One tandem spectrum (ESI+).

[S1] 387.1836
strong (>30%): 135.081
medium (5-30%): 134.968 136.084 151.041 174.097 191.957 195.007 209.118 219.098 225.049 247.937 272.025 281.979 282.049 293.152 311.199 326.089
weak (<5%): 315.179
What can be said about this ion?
Likely formula C22H26O6 ([M+H]+, ion C22H27O6+). This scan alone may not settle the call. RT = 4.4 min.
Structure candidates for C22H26O6 [M+H]+, most likely first: 0.33 CC(C)(c1ccc(OCC(O)COC=O)cc1)c1ccc(OCC2CO2)cc1; 0.67 something else

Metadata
Mass spectrometer: maXis
Method: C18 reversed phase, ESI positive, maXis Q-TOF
Run type: blank
Title: Metabolomes from O. patagonica - V. mediterranei - V. coralliilyticus co-cultures
Keywords: Coral, vibrio, Coral bleaching
